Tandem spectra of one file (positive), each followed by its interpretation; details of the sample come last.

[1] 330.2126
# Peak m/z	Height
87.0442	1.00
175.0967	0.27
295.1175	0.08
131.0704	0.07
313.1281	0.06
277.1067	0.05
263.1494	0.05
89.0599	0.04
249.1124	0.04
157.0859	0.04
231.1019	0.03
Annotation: Likely formula C13H28O8 ([M+NH4]+, ion C13H32NO8+). A better scan would help confirm this. tR 191 s.
Peak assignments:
263.1494 C12H23O6+
175.0967 C8H15O4+
131.0704 C6H11O3+
89.0599 C4H9O2+
87.0442 C4H7O2+

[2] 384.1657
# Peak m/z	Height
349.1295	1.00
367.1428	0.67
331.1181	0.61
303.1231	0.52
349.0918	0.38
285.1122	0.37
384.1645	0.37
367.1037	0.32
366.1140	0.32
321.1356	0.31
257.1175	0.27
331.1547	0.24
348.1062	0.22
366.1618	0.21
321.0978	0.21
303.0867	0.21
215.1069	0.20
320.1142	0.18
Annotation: Likely formula C18H22O8 ([M+NH4]+, ion C18H26NO8+). tR 194 s.

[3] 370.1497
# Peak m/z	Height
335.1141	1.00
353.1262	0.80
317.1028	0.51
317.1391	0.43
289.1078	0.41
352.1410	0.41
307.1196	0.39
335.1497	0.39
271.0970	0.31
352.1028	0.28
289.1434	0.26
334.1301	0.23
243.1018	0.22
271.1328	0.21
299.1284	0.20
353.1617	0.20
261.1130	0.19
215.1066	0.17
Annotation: Likely formula C17H20O8 ([M+NH4]+, ion C17H24NO8+). tR 195 s.

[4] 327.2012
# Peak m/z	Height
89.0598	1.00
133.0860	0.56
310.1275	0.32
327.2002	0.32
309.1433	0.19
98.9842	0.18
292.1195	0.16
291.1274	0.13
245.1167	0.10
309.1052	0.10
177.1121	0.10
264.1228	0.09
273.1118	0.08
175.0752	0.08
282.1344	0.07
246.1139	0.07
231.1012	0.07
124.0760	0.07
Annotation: Tentatively heptaethylene glycol, OCCOCCOCCOCCOCCOCCOCCO (C14H30O8, [M+H]+). A better scan would help confirm this. tR 195 s.
Peak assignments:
327.2002 C14H31O8+ (precursor)
177.1121 C8H17O4+
175.0752 C11H11O2+
133.0860 C6H13O3+
89.0598 C4H9O2+
Candidates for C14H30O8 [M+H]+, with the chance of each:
heptaethylene glycol, OCCOCCOCCOCCOCCOCCOCCO 0.58
other 0.42

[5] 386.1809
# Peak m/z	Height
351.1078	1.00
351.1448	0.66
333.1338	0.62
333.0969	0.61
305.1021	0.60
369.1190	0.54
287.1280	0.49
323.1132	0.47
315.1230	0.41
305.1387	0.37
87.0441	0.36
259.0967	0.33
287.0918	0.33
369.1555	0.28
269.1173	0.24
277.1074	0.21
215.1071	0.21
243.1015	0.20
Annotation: Likely formula C18H24O8 ([M+NH4]+, ion C18H28NO8+). tR 199 s.
Peak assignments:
369.1555 C18H25O8+
351.1448 C18H23O7+
333.1338 C18H21O6+
323.1132 C16H19O7+
315.1230 C18H19O5+
305.1387 C17H21O5+
305.1021 C16H17O6+
287.1280 C17H19O4+
287.0918 C16H15O5+
277.1074 C15H17O5+
269.1173 C17H17O3+
259.0967 C15H15O4+
243.1015 C15H15O3+
87.0441 C4H7O2+

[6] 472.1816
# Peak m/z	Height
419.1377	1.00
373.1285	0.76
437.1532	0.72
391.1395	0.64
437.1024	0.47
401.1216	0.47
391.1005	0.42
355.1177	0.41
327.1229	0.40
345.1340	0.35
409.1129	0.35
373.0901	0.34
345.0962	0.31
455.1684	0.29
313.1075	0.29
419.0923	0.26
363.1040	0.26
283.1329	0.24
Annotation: Likely formula C21H26O11 ([M+NH4]+, ion C21H30NO11+). tR 199 s.
Peak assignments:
409.1129 C19H21O10+
391.1395 C20H23O8+
373.1285 C20H21O7+
355.1177 C20H19O6+
345.1340 C19H21O6+
345.0962 C18H17O7+
327.1229 C19H19O5+
313.1075 C18H17O5+
283.1329 C18H19O3+

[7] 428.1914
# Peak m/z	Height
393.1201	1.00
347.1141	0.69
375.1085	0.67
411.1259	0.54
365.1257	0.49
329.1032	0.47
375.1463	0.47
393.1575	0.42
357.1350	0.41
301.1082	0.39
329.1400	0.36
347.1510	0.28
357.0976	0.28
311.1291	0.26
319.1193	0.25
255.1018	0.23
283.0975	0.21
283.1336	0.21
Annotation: Likely formula C20H26O9 ([M+NH4]+, ion C20H30NO9+). tR 201 s.

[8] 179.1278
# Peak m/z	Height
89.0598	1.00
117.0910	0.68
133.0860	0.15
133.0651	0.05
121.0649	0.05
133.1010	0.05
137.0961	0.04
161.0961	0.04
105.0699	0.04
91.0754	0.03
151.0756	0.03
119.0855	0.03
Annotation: Tentatively 2-[2-(2-Ethoxyethoxy)ethoxy]ethanol, CCOCCOCCOCCO or a related isomer (C8H18O4, [M+H]+). Likely class: Organooxygen compounds. tR 203 s.
Peak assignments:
133.0860 C6H13O3+
117.0910 C6H13O2+
89.0598 C4H9O2+
Candidates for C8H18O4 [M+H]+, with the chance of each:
2-[2-(2-Ethoxyethoxy)ethoxy]ethanol, CCOCCOCCOCCO 0.28
other 0.72

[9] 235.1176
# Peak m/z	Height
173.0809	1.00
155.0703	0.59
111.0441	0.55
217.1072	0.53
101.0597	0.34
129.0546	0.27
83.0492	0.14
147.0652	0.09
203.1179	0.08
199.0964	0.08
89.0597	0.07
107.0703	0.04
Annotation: Tentatively 6-[2-(2-hydroxyethoxy)ethoxy]-6-oxohexanoic acid, O=C(O)CCCCC(=O)OCCOCCO (C10H18O6, [M+H]+). Likely class: Hydroxy acids and derivatives. tR 204 s.
Peak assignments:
217.1072 C10H17O5+
199.0964 C10H15O4+
173.0809 C8H13O4+
155.0703 C8H11O3+
147.0652 C6H11O4+
129.0546 C6H9O3+
111.0441 C6H7O2+
107.0703 C4H11O3+
101.0597 C5H9O2+
89.0597 C4H9O2+
83.0492 C5H7O+
Candidates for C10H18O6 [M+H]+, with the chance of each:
6-[2-(2-hydroxyethoxy)ethoxy]-6-oxohexanoic acid, O=C(O)CCCCC(=O)OCCOCCO 0.53
bis(2-hydroxyethyl) hexanedioate, O=C(CCCCC(=O)OCCO)OCCO 0.18
other 0.29

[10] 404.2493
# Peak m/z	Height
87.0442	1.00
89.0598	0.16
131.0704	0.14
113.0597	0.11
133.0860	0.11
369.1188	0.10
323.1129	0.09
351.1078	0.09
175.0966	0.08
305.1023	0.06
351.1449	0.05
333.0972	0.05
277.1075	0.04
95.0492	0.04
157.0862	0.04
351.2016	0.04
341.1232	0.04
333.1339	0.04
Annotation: Ion formula probably C16H38NO10+. This ion alone may not settle the call. tR 204 s.
Peak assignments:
351.2016 C16H31O8+
175.0966 C8H15O4+
157.0862 C8H13O3+
133.0860 C6H13O3+
131.0704 C6H11O3+
113.0597 C6H9O2+
95.0492 C6H7O+
89.0598 C4H9O2+
87.0442 C4H7O2+

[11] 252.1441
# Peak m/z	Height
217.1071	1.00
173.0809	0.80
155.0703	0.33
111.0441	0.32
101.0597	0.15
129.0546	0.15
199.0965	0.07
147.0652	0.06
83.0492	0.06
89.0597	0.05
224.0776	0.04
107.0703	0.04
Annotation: Tentatively 6-[2-(2-hydroxyethoxy)ethoxy]-6-oxohexanoic acid, O=C(O)CCCCC(=O)OCCOCCO (C10H18O6, [M+NH4]+). tR 204 s.
Peak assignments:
217.1071 C10H17O5+
199.0965 C10H15O4+
173.0809 C8H13O4+
155.0703 C8H11O3+
147.0652 C6H11O4+
129.0546 C6H9O3+
111.0441 C6H7O2+
107.0703 C4H11O3+
101.0597 C5H9O2+
89.0597 C4H9O2+
83.0492 C5H7O+
Candidates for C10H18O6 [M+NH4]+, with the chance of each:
6-[2-(2-hydroxyethoxy)ethoxy]-6-oxohexanoic acid, O=C(O)CCCCC(=O)OCCOCCO 0.64
bis(2-hydroxyethyl) hexanedioate, O=C(CCCCC(=O)OCCO)OCCO 0.15
other 0.21

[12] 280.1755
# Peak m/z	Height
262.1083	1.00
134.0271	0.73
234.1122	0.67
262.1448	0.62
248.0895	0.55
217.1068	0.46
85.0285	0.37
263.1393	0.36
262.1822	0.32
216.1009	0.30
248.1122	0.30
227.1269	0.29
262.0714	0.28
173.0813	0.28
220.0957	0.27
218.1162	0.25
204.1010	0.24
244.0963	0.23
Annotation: Ion formula C12H26NO6+; adduct and structure open. A better scan would help confirm this. tR 205 s.

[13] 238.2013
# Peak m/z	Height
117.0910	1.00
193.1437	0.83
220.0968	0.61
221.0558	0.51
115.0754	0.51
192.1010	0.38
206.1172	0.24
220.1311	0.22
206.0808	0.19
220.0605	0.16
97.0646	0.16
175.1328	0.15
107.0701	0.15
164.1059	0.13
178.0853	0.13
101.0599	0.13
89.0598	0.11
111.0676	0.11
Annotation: Likely formula C11H24O4 ([M+NH4]+, ion C11H28NO4+). tR 206 s.
Peak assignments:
193.1437 C9H21O4+
175.1328 C9H19O3+
117.0910 C6H13O2+
115.0754 C6H11O2+
107.0701 C4H11O3+
101.0599 C5H9O2+
97.0646 C6H9O+
89.0598 C4H9O2+

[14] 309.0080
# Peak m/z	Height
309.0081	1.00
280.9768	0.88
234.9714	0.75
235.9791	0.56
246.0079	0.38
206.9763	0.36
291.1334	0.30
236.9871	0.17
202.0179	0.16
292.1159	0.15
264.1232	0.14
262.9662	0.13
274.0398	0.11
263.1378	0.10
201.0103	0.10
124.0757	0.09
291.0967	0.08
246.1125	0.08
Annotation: Likely iron adduct ion: FeC15H11NO3+. tR 210 s.

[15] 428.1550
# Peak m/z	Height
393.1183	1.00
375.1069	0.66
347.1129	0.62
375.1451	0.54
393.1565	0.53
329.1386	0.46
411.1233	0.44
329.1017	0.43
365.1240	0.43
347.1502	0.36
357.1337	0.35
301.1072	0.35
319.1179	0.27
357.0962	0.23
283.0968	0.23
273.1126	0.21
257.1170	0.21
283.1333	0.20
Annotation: Likely formula C19H22O10 ([M+NH4]+, ion C19H26NO10+). tR 211 s.
Peak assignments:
393.1183 C19H21O9+
375.1069 C19H19O8+
365.1240 C18H21O8+
357.0962 C19H17O7+
347.1129 C18H19O7+
329.1017 C18H17O6+
319.1179 C17H19O6+
301.1072 C17H17O5+
283.1333 C18H19O3+
283.0968 C17H15O4+
273.1126 C16H17O4+
257.1170 C16H17O3+

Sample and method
Source given for the study: environmental samples
Instrument: Q Exactive
Study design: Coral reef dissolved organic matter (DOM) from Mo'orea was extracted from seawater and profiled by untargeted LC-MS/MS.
Method: Q Exactive LC-MS/MS, PPL extract
Setting: coral reef, Mo'orea
Material: seawater DOM (PPL extract)
Project: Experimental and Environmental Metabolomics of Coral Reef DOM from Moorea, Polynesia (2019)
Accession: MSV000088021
